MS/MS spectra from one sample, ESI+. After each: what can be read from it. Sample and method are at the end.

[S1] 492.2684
333.181 (100, C18H25N2O4+), 86.097 (24, C5H12N+), 58.066 (22, C3H8N+), 174.091 (21, C11H12NO+), 287.175 (18, C17H23N2O2+), 289.154 (15, C16H21N2O3+), 243.149 (14, C15H19N2O+), 465.254 (12), 169.133 (11, C9H17N2O+), 334.185 (10), 158.117 (10, C8H16NO2+), 259.181 (8, C16H23N2O+), 447.240 (8), 492.270 (7, C25H38N3O7+ precursor), 132.102 (7, C6H14NO2+), 91.055 (6, C7H7+), 315.170 (6, C18H23N2O3+), 112.112 (6, C7H14N+)
Call: Tentative composition C25H38N3O7+. tR 4.7 min.

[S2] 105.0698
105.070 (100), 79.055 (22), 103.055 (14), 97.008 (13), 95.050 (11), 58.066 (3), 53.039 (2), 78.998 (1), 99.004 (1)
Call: Ion formula C8H9+; adduct and structure open. A better scan would help confirm this. tR 4.7 min.

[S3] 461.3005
337.175 (100, C17H25N2O5+), 274.144 (76, C16H20NO3+), 84.081 (70, C5H10N+), 393.239 (41, C21H33N2O5+ (C5H8 lost)), 130.086 (37, C6H12NO2+), 461.299 (35, C26H41N2O5+ precursor), 375.228 (18, C21H31N2O4+ (C5H10O lost)), 405.240 (16, C22H33N2O5+ (C4H8 lost)), 128.071 (15, C6H10NO2+), 69.071 (13, C5H9+), 133.065 (11, C9H9O+), 208.098 (11, C11H14NO3+), 443.289 (10, C26H39N2O4+ (H2O lost)), 414.236 (10), 255.171 (9, C13H23N2O3+), 342.207 (9, C21H28NO3+), 433.302 (9), 338.182 (8)
Call: Likely formula C26H40N2O5 ([M+H]+, ion C26H41N2O5+). tR 4.7 min.

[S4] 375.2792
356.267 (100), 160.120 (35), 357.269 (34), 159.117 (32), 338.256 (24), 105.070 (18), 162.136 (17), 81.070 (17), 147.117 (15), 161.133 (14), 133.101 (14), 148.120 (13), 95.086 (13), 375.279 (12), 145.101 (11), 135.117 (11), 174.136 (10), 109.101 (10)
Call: Small ions: 161.133 C12H17+, 159.117 C12H15+, 147.117 C11H15+, 145.101 C11H13+, 135.117 C10H15+, 133.101 C10H13+, 109.101 C8H13+, 105.070 C8H9+, 95.086 C7H11+, 81.070 C6H9+. No formula scored well. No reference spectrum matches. tR 4.7 min.

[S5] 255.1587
195.138 (100, C12H19O2+ (C2H4O2 lost)), 109.101 (16, C8H13+), 149.132 (13, C11H17+), 139.075 (11, C8H11O2+), 255.160 (10, C14H23O4+ precursor), 151.148 (9, C11H19+), 167.143 (9, C11H19O+ (C3H4O3 lost)), 196.142 (8), 57.071 (8, C4H9+), 137.096 (5, C9H13O+), 191.144 (5, C13H19O+ (CH2O2 + H2O lost)), 95.086 (4, C7H11+), 125.096 (4, C8H13O+)
Call: Likely formula C14H22O4 ([M+H]+, ion C14H23O4+). tR 4.8 min.

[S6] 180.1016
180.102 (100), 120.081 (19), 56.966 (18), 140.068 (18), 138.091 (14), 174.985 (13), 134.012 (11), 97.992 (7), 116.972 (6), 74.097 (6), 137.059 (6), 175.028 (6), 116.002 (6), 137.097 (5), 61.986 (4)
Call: Ion formula C10H14NO2+; adduct and structure open. tR 4.8 min.

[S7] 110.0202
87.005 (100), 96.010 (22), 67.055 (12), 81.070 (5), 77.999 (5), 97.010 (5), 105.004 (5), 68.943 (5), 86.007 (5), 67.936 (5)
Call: Likely magnesium adduct ion: MgC2H4N3O+. A better scan would help confirm this. tR 4.9 min.

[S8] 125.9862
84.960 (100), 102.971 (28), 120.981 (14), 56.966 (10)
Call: Likely calcium adduct ion: CaC3H4NO2+. tR 5.0 min.

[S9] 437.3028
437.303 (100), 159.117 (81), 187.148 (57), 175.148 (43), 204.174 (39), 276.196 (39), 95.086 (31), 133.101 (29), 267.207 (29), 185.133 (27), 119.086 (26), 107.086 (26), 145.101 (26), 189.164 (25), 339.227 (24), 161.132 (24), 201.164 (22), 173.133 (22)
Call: Small ions: 173.133 C13H17+, 161.132 C12H17+, 159.117 C12H15+, 145.101 C11H13+, 133.101 C10H13+, 119.086 C9H11+, 107.086 C8H11+, 95.086 C7H11+. No formula scored well. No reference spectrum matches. tR 5.0 min.

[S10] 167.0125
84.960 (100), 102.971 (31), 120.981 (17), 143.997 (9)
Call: Reads as inorganic or metal-containing ion. tR 5.0 min.

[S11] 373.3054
84.081 (100, C5H10N+), 355.262 (50), 107.086 (17, C8H11+), 159.117 (16, C12H15+), 213.164 (15), 161.132 (15, C12H17+), 147.116 (15, C11H15+), 310.273 (14), 119.086 (11, C9H11+), 255.211 (10, C19H27+), 81.070 (10, C6H9+), 130.086 (9, C6H12NO2+), 133.101 (8, C10H13+), 121.102 (8, C9H13+), 101.060 (7, C5H9O2+), 199.148 (7, C15H19+), 135.117 (7, C10H15+), 292.264 (7, C19H34NO+ (CH7NO3 lost))
Call: Likely formula C20H40N2O4 ([M+H]+, ion C20H41N2O4+). A better scan would help confirm this. tR 5.0 min.

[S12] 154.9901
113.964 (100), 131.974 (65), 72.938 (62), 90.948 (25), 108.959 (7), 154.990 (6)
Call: Reads as inorganic or metal-containing ion. tR 5.1 min.

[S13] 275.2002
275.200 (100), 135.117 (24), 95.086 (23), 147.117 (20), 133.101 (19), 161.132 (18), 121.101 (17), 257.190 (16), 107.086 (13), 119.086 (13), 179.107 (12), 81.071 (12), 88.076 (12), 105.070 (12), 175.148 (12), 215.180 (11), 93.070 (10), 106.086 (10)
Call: Losses from the precursor: H2O to 257.190, C2H4O2 to 215.180. Small ions: 161.132 C12H17+, 147.117 C11H15+, 135.117 C10H15+, 133.101 C10H13+, 121.101 C9H13+, 119.086 C9H11+, 107.086 C8H11+, 105.070 C8H9+, 95.086 C7H11+, 93.070 C7H9+, 81.071 C6H9+. No formula scored well. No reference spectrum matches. tR 5.1 min.

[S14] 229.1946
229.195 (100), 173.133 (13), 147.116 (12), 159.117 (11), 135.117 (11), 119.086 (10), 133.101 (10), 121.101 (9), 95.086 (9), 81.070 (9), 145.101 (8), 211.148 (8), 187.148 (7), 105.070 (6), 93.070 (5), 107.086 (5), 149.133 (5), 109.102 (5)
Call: Losses from the precursor: C3H6 to 187.148, C4H8 to 173.133. Small ions: 173.133 C13H17+, 159.117 C12H15+, 149.133 C11H17+, 145.101 C11H13+, 135.117 C10H15+, 133.101 C10H13+, 121.101 C9H13+, 119.086 C9H11+, 109.102 C8H13+, 107.086 C8H11+, 105.070 C8H9+, 95.086 C7H11+, 93.070 C7H9+, 81.070 C6H9+. No formula scored well. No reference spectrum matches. tR 5.1 min.

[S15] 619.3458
315.168 (100), 202.084 (86, C10H13NNaO2+), 327.168 (22), 148.073 (21, C7H11NNaO+), 316.171 (7), 203.087 (5)
Call: [M+Na]+ of C33H48N4O6, probably Stercobilinogen, CCC1C(=O)NC(Cc2[nH]c(Cc3[nH]c(CC4NC(=O)C(C)C4CC)c(C)c3CCC(=O)O)c(CCC(=O)O)c2C)C1C. tR 5.2 min.
Ranked candidates for C33H48N4O6 [M+Na]+: Stercobilinogen, CCC1C(=O)NC(Cc2[nH]c(Cc3[nH]c(CC4NC(=O)C(C)C4CC)c(C)c3CCC(=O)O)c(CCC(=O)O)c2C)C1C (0.77) | something else (0.23)

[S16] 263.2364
263.237 (100, C18H31O+ precursor), 95.086 (63, C7H11+), 81.070 (54, C6H9+), 245.226 (49, C18H29+ (H2O lost)), 109.102 (35, C8H13+), 67.055 (33, C5H7+), 121.101 (33, C9H13+), 133.101 (22, C10H13+), 149.132 (20, C11H17+), 107.086 (20, C8H11+), 135.117 (17, C10H15+), 147.117 (17, C11H15+), 93.070 (16, C7H9+), 175.148 (13, C13H19+ (C5H12O lost)), 123.117 (13, C9H15+), 163.148 (13, C12H19+), 161.133 (12, C12H17+), 119.086 (11, C9H11+)
Call: Ion formula C18H31O+; adduct and structure open. Class: Fatty Acyls. tR 5.2 min.

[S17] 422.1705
263.081 (100, C16H11N2O2+), 309.087 (99, C17H13N2O4+), 281.092 (54, C16H13N2O3+), 422.171 (52, C23H24N3O5+ precursor), 376.164 (15), 107.086 (10, C8H11+), 109.101 (9, C8H13+), 95.086 (9, C7H11+), 264.083 (8), 121.101 (8, C9H13+), 173.133 (7, C13H17+), 133.101 (7, C10H13+), 145.101 (7, C11H13+), 110.071 (7, C5H8N3+), 199.148 (6, C15H19+), 161.133 (6, C12H17+), 119.086 (6, C9H11+), 135.078 (5)
Call: Likely formula C23H23N3O5 ([M+H]+, ion C23H24N3O5+). tR 5.2 min.

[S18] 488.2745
116.071 (100, C5H10NO2+), 86.097 (95, C5H12N+), 70.066 (14, C4H8N+), 447.242 (11)
Call: Likely formula C26H37N3O6 ([M+H]+, ion C26H38N3O6+). Class: Carboxylic acids and derivatives. tR 5.2 min.
Ranked candidates for C26H37N3O6 [M+H]+: CCC(C)C(NC(=O)C(=O)Cc1ccccc1)C(=O)NC(C(=O)N1CCCC1C(=O)O)C(C)CC (in silico) (0.09) | CCC(C)C(NC(=O)C(CC(C)C)NC(=O)C(=O)Cc1ccccc1)C(=O)N1CCCC1C(=O)O (in silico) (0.03) | something else (0.88)

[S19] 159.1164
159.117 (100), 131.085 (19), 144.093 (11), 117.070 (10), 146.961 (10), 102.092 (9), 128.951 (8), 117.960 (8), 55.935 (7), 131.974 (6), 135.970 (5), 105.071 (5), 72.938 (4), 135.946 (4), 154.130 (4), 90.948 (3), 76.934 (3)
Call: Tentative composition C12H15+. A better scan would help confirm this. tR 5.3 min.

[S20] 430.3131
75.027 (100, C3H7S+), 430.314 (38, C27H44NOS+ precursor), 92.053 (31, C3H10NS+), 81.070 (16, C6H9+), 321.258 (15, C24H33+), 161.133 (14, C12H17+), 339.268 (14, C24H35O+ (C3H9NS lost)), 201.165 (14, C15H21+), 147.117 (11, C11H15+), 175.148 (9, C13H19+), 135.117 (9, C10H15+), 149.133 (8, C11H17+), 107.086 (8, C8H11+), 368.766 (7), 92.058 (6), 174.096 (6, C8H16NOS+), 215.179 (6), 153.049 (5)
Call: Likely formula C27H47NO3S ([M+H-2H2O]+, ion C27H44NOS+). tR 5.3 min.
Ranked candidates for C27H47NO3S [M+H-2H2O]+: CSCCNC(=O)CCC(C)C1CCC2C3C(O)CC4CC(O)CCC4(C)C3CCC12C (0.24) | CSCCNC(=O)CCC(C)C1CCC2C3CC(O)C4CC(O)CCC4(C)C3CCC12C (in silico) (0.11) | CSCCNC(=O)CCC(C)C1CCC2C3CCC4CC(O)CCC4(C)C3CC(O)C12C (0.04) | something else (0.61)

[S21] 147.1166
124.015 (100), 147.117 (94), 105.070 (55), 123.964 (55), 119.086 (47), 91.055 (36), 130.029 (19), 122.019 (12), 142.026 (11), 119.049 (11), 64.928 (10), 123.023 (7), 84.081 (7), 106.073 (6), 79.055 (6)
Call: Tentative composition C11H15+. May be an in-source fragment. tR 5.4 min.

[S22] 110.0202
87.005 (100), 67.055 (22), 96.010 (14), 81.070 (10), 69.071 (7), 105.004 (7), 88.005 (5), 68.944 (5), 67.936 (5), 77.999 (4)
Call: Likely magnesium adduct ion: MgC2H4N3O+. A better scan would help confirm this. tR 5.4 min.

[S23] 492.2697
333.181 (100, C18H25N2O4+), 287.176 (17, C17H23N2O2+), 289.154 (16, C16H21N2O3+), 174.091 (14, C11H12NO+), 243.150 (14, C15H19N2O+), 86.097 (12, C5H12N+), 58.066 (10, C3H8N+), 158.118 (10, C8H16NO2+), 334.183 (9), 169.134 (9, C9H17N2O+), 259.180 (7, C16H23N2O+), 132.102 (6, C6H14NO2+), 91.055 (5, C7H7+), 492.271 (5, C25H38N3O7+ precursor), 215.137 (5)
Call: Tentative composition C25H38N3O7+. tR 5.4 min.

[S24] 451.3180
204.175 (100, C14H22N+), 267.206 (87, C15H27N2O2+), 451.319 (74, C25H43N2O5+ precursor), 290.210 (39), 353.244 (33, C19H33N2O4+ (C6H10O lost)), 125.096 (33, C8H13O+), 276.196 (24, C17H26NO2+), 97.102 (15, C7H13+), 107.086 (14, C8H11+), 159.117 (12, C12H15+), 138.128 (11, C9H16N+), 147.117 (9, C11H15+), 258.187 (7), 95.086 (7, C7H11+), 71.087 (7, C5H11+), 84.081 (7, C5H10N+), 243.286 (6), 104.857 (6)
Call: Likely formula C25H42N2O5 ([M+H]+, ion C25H43N2O5+). tR 5.5 min.

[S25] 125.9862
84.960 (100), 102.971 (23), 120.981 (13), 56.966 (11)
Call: Likely calcium adduct ion: CaC3H4NO2+. tR 5.5 min.

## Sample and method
Sample origin: Rattus norvegicus
Mass spectrometer: Q Exactive
Sample metadata: strain: Sprague Dawley; material: feces; method: C18 reverse phase, positive mode, Q Exactive; treatment: control diet; latitude and longitude as deposited: 42.06 N, 87.67 W; extract: methanol-water methanol-water (1:1); time: time point 1
Project: ONR Primary - Stool and Plasma
